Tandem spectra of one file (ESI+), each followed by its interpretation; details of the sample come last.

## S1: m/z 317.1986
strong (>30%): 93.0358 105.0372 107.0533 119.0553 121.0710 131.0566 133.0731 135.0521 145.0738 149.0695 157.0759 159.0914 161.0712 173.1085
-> By mass alone: 157.0759 C10H9N2+. Formula: undetermined. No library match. Eluted at 237 s.

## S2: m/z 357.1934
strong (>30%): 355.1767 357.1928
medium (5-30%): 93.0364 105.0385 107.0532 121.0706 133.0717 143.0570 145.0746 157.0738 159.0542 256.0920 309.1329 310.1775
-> Tentative composition C19H25N4O3+. This ion alone may not settle the call. Eluted at 258 s.

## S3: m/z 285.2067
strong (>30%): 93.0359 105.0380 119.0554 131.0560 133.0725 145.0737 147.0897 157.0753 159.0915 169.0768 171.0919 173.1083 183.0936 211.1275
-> Formula: undetermined. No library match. Eluted at 273 s.

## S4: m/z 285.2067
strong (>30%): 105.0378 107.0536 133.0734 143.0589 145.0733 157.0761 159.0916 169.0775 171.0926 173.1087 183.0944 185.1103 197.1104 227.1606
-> By mass alone: 157.0761 C10H9N2+. Formula: undetermined. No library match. Eluted at 241 s.

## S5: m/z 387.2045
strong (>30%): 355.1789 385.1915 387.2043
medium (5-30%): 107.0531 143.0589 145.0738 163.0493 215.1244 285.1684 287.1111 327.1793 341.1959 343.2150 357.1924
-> Precursor loses CH2O to 357.1924, CO2 to 343.2150. Formula: undetermined. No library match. Eluted at 226 s.

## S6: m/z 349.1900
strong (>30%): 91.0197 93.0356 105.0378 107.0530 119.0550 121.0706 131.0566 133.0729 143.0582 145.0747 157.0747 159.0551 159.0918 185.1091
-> Formula: undetermined. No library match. Eluted at 239 s.

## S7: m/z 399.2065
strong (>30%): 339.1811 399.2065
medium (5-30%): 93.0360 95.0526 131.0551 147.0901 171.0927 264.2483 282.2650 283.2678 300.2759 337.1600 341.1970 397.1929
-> Formula: undetermined. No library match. Eluted at 269 s.

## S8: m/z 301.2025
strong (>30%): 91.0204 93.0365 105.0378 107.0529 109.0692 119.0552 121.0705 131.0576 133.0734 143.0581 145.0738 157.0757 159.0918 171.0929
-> By mass alone: 157.0757 C10H9N2+. Formula: undetermined. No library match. Eluted at 225 s.

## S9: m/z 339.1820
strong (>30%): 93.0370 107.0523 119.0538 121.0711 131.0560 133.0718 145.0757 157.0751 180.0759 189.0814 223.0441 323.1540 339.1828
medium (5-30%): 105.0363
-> Tentative composition C19H23N4O2+. This scan alone may not settle the call. Eluted at 246 s.

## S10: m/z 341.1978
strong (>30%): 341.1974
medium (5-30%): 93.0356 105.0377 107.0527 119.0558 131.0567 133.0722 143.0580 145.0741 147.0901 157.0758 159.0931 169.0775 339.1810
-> By mass alone: 157.0758 C10H9N2+. Formula: undetermined. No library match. Eluted at 281 s.

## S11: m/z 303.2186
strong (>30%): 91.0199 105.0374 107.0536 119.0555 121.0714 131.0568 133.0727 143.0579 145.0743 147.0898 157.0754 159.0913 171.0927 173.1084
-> By mass alone: 157.0754 C10H9N2+. Formula: undetermined. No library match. Eluted at 269 s.

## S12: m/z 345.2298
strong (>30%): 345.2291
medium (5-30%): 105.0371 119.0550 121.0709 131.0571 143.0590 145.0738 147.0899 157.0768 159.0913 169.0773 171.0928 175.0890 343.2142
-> Formula: undetermined. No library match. Eluted at 268 s.

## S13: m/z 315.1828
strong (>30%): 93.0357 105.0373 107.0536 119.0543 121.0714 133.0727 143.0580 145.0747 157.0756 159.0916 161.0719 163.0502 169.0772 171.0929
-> By mass alone: 157.0756 C10H9N2+. Formula: undetermined. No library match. Eluted at 266 s.

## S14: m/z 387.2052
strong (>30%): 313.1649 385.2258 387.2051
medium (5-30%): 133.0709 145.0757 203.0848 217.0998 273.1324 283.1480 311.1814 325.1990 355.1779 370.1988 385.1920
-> Precursor loses CH4O to 355.1779. Formula: undetermined. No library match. Eluted at 271 s.

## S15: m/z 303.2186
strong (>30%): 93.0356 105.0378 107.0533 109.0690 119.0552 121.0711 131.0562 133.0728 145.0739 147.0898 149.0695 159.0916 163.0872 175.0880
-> Formula: undetermined. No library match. Eluted at 247 s.

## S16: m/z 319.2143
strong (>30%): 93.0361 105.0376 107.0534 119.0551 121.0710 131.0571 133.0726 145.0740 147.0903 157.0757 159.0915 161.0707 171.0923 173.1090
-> By mass alone: 157.0757 C10H9N2+. Formula: undetermined. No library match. Eluted at 272 s.

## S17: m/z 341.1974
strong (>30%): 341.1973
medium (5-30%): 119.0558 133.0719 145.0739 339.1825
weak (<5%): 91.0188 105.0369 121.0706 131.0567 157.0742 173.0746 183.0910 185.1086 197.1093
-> Formula: undetermined. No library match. Eluted at 242 s.

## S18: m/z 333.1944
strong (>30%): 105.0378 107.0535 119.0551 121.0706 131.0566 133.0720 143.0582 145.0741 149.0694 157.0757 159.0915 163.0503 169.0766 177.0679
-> By mass alone: 169.0766 C11H9N2+, 157.0757 C10H9N2+. Formula: undetermined. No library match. Eluted at 277 s.

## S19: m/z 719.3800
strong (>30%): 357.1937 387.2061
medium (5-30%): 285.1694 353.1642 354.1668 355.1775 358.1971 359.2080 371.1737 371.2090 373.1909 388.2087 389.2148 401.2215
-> Ranked ion formulas (unconfirmed): C34H59N2O12S+ (score 0.20, explains 100%). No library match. Eluted at 235 s.

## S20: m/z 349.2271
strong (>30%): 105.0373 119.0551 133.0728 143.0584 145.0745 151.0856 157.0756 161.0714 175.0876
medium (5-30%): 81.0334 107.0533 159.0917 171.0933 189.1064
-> By mass alone: 157.0756 C10H9N2+, 81.0334 C5H5O+. Formula: undetermined. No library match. Eluted at 270 s.

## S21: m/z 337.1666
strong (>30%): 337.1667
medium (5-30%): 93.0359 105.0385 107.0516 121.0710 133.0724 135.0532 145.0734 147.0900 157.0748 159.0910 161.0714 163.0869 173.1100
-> Tentative composition C19H21N4O2+. Eluted at 273 s.

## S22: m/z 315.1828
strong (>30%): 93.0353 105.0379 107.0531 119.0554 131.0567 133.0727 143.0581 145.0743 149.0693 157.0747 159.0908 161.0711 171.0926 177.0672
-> Formula: undetermined. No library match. Eluted at 235 s.

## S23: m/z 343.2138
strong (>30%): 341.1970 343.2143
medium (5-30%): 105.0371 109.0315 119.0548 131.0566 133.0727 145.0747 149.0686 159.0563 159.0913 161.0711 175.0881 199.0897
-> Formula: undetermined. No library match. Eluted at 249 s.

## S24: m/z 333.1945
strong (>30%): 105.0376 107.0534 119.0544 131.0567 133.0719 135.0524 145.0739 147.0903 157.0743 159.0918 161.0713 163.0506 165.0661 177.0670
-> Formula: undetermined. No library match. Eluted at 233 s.

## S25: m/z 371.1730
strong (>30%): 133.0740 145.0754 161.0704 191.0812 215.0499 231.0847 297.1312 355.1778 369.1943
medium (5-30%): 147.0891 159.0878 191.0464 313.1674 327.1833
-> Precursor loses CO2 to 327.1833. Formula: undetermined. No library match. Eluted at 264 s.

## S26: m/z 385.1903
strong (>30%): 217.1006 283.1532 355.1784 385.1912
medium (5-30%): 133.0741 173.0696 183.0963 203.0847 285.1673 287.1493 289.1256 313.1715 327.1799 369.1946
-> Reads as calcium adduct ion (CaC17H30N4O2Na+). Confidence 0.54. Eluted at 256 s.

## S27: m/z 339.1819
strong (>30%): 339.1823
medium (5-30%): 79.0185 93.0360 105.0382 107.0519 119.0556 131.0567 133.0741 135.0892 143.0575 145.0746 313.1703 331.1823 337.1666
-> Tentative composition C19H23N4O2+. This scan alone may not settle the call. Eluted at 277 s.

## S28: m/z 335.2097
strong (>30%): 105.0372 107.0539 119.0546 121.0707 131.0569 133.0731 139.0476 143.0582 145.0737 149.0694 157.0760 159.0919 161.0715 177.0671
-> By mass alone: 157.0760 C10H9N2+. Formula: undetermined. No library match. Eluted at 253 s.

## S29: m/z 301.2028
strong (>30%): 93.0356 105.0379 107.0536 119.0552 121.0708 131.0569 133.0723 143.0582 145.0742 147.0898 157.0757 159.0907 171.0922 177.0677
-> By mass alone: 157.0757 C10H9N2+. Formula: undetermined. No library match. Eluted at 260 s.

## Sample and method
Organism: Sarcophyton glaucum
Instrument: maXis
Study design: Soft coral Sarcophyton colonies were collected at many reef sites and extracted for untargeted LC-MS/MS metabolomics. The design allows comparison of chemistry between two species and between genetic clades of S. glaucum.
Run details: material: soft coral tissue, dried; genotype: clade D; method: C18 reverse phase, ESI positive, maXis; latitude and longitude as deposited: 7.08 N, 134.26 E; extract: dichloromethane-methanol (1:1)
Data set: Sarcophyton coral samples from Palau
MassIVE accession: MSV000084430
